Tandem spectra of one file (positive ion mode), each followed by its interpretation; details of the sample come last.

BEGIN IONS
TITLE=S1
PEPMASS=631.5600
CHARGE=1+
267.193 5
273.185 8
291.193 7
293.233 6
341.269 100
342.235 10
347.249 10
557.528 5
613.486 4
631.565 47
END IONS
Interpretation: Composition C41H75O4+; not identified further. This scan alone may not settle the call. Eluted at 30.1 min.

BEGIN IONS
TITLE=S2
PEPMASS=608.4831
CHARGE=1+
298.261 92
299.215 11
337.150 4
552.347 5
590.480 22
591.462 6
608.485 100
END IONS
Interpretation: Tentative composition C36H66NO6+. This scan alone may not settle the call. Eluted at 30.3 min.

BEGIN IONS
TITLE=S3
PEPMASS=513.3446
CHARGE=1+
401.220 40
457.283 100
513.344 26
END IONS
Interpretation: Tentative composition C32H50O3P+. Eluted at 30.3 min.
Chance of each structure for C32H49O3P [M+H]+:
  CC(C)COp1oc2c(C(C)(C)C)cc(C(C)(C)C)cc2c2cc(C(C)(C)C)cc(C(C)(C)C)c2o1 0.12
  CCCCOp1oc2c(C(C)(C)C)cc(C(C)(C)C)cc2c2cc(C(C)(C)C)cc(C(C)(C)C)c2o1 (in silico) 0.08
  CC(C)COp1oc2c(CC(C)C)cc(CC(C)C)cc2c2cc(CC(C)C)cc(CC(C)C)c2o1 0.04
  none of these 0.76
Assigned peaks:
  401.220: C24H34O3P+ (C8H16 lost)
  457.283: C28H42O3P+ (C4H8 lost)
  513.344: C32H50O3P+ (precursor)

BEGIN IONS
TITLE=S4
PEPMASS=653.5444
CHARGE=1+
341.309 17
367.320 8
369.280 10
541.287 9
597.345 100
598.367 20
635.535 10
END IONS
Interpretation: Tentative composition C43H73O4+. Much of the strong signal is not assigned to this ion. Eluted at 30.5 min.

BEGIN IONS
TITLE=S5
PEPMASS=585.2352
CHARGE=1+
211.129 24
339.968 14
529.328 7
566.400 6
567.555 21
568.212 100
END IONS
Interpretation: Candidate ion formulas, none certain: C26H41N4O7S2+ (66% of fragment height). Eluted at 30.6 min.

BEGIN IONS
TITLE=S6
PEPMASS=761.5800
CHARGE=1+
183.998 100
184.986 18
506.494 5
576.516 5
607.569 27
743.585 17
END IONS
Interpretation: Probably PC 34:1, C42H83NO8P, as [M]+. What was isolated is the M+1 isotope of that ion. Eluted at 30.6 min.

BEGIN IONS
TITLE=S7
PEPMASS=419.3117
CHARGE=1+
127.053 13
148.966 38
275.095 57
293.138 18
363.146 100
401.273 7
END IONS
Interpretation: Composition C26H43O4+; not identified further. This scan alone may not settle the call. Much of the strong signal is not assigned to this ion. Eluted at 30.6 min.

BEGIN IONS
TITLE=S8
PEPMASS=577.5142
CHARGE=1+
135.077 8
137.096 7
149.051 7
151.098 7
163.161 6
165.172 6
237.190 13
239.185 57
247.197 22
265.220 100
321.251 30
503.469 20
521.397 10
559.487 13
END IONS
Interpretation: Composition C37H69O4+; not identified further. This scan alone may not settle the call. Eluted at 30.8 min.

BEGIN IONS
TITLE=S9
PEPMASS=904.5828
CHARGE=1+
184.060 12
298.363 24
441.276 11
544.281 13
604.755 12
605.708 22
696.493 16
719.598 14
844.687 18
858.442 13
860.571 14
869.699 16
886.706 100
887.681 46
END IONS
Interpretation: Tentative composition C47H87NO13P+. Much of the strong signal is not assigned to this ion. Eluted at 30.8 min.

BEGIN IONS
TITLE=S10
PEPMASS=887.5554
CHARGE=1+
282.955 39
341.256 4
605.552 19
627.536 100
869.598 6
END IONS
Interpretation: Tentative composition C47H84O13P+. Eluted at 30.9 min.

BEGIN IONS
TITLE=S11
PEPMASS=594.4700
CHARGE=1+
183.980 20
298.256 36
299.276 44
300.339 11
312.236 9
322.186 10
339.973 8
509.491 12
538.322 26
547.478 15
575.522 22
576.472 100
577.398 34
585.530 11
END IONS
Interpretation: Tentative composition C35H64NO6+. This scan alone may not settle the call. Eluted at 31.0 min.

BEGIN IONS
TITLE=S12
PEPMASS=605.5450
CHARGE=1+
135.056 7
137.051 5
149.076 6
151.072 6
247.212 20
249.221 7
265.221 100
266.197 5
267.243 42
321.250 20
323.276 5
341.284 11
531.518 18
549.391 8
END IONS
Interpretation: Composition C39H73O4+; not identified further. This scan alone may not settle the call. Eluted at 31.1 min.

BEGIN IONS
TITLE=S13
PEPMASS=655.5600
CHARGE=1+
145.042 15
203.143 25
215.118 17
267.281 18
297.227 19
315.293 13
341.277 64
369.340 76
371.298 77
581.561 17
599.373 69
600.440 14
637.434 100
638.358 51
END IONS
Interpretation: Composition C43H75O4+; not identified further. This scan alone may not settle the call. Eluted at 31.2 min.

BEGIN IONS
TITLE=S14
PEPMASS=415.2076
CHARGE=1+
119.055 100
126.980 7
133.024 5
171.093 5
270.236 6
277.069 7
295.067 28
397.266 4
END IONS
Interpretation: Tentative composition C24H31O6+. This scan alone may not settle the call. Eluted at 31.2 min.

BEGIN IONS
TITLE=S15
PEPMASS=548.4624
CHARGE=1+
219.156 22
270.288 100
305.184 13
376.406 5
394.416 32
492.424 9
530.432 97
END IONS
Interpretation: Tentative composition C34H62NO4+. This scan alone may not settle the call. Eluted at 31.2 min.

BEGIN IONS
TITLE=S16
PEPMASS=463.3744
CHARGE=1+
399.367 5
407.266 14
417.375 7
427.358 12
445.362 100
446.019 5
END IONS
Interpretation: C29H51O4+; most likely C29H50O4 as [M+H]+. No structure assigned. This scan alone may not settle the call. Eluted at 31.3 min.
Chance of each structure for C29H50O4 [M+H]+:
  CC1=C(C)C(=O)C2(CCC(C)(O)CCCC(C)CCCC(C)CCCC(C)C)OC2(C)C1=O 0.11
  Alpha-Tocospiro A, CC(=O)C1(O)C(C)=C(C)C(=O)C12CCC(C)(CCCC(C)CCCC(C)CCCC(C)C)O2 0.10
  CC1=C(CCC(C)(O)CCCC(C)CCCC(C)CCCC(C)C)C(=O)C2(C)OC2(C)C1=O 0.10
  CC(=O)C12OC(C)(CCCC(C)CCCC(C)CCCC(C)C)CCC1(O)C(=O)C(C)=C2C 0.05
  CC1=C2CCC(C)(CCCC(C)CCCC(C)CCCC(C)C)OC23OC3(C)C(C)(O)C1=O 0.03
  none of these 0.61
Assigned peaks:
  445.362: C29H49O3+ (H2O lost)

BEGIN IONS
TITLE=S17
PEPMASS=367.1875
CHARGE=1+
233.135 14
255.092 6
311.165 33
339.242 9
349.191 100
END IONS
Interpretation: Composition C23H27O4+; not identified further. This scan alone may not settle the call. Eluted at 31.3 min.

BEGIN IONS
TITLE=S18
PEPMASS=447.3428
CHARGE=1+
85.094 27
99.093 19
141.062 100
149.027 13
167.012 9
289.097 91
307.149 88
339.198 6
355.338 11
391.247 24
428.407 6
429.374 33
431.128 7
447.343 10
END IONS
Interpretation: Tentative composition C28H47O4+. Much of the strong signal is not assigned to this ion. Eluted at 31.4 min.

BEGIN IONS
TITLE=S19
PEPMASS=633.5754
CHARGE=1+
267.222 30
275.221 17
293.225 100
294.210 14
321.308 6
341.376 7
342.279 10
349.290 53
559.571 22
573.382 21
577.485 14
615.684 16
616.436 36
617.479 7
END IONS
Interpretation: Tentative composition C41H77O4+. This scan alone may not settle the call. Eluted at 31.5 min.

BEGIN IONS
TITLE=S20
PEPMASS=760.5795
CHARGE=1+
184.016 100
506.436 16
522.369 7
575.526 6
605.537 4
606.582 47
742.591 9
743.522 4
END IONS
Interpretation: Tentative composition C42H83NO8P+. This scan alone may not settle the call. Eluted at 31.5 min.

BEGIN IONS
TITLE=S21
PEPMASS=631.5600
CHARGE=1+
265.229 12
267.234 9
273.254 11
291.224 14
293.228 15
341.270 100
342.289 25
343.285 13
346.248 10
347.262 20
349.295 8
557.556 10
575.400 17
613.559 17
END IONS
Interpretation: Tentative composition C41H75O4+. This scan alone may not settle the call. Eluted at 31.6 min.

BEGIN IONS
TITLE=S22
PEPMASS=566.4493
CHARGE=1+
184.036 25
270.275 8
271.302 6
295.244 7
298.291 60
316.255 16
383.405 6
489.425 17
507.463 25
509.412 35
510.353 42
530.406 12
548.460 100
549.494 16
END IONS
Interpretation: Composition C30H65NO6P+; not identified further. This scan alone may not settle the call. Eluted at 31.7 min.

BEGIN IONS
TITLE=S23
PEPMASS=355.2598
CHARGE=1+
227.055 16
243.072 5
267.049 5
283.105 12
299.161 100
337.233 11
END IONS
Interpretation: Tentative composition C24H35O2+. This scan alone may not settle the call. Much of the strong signal is not assigned to this ion. Eluted at 31.7 min.

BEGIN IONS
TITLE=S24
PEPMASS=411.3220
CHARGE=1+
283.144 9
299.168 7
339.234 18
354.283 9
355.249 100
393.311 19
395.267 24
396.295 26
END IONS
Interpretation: Tentative composition C28H43O2+. This scan alone may not settle the call. Much of the strong signal is not assigned to this ion. Eluted at 31.8 min.

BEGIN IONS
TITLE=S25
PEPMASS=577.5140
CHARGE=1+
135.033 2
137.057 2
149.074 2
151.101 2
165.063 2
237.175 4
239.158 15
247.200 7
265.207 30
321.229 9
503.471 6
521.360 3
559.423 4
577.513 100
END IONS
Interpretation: Composition C37H69O4+; not identified further. This scan alone may not settle the call. Eluted at 31.9 min.

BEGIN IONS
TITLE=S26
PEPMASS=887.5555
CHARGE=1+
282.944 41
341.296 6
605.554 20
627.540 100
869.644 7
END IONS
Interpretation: Probably PI 38:4, C47H83O13P, as [M+H]+. This scan alone may not settle the call. Eluted at 31.9 min.
Assigned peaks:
  627.540: C38H76O4P+

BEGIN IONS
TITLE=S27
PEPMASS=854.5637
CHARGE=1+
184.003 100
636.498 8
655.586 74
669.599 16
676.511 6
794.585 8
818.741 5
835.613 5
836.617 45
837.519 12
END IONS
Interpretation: Tentative composition C50H81NO8P+. This scan alone may not settle the call. Eluted at 32.0 min.

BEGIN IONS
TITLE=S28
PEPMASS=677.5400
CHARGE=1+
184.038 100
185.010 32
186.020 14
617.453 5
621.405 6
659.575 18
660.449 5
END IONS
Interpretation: Tentative composition C43H74NaO4+. This ion alone may not settle the call. Much of the strong signal is not assigned to this ion. Eluted at 32.1 min.

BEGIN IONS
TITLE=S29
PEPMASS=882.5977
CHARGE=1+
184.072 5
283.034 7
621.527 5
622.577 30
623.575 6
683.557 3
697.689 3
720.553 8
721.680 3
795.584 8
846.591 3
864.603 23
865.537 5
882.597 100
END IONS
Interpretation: Tentative composition C45H89NO13P+. Class: Glycerophospholipids. This ion alone may not settle the call. Eluted at 32.1 min.
Assigned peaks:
  184.072: C5H15NO4P+
  283.034: C12H12O6P+
  621.527: C35H73O8+
  683.557: C44H75O5+ (CH14NO8P lost)
  720.553: C39H78NO10+ (C6H11O3P lost)
  882.597: C45H89NO13P+ (precursor)

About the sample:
Species: Homo sapiens
Instrument: LTQ Orbitrap Velos
Preparation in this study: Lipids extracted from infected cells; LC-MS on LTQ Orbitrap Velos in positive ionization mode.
Study design: Lipidomics of human 2B4 cells mock-infected or infected with icSARS-CoV or the icSARS-CoV delta ORF6 mutant at MOI 5. Cells were harvested over a time course from 0 to 72 h post-infection, with replicates per group.
Dose: MOI 5
Treatment: icSARS-CoV delta ORF6 mutant infection
Time: 48 h post-infection
Material: cells
Strain: 2B4
Method: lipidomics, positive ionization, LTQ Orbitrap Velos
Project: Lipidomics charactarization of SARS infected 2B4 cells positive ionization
Keywords: proteomics
Accession: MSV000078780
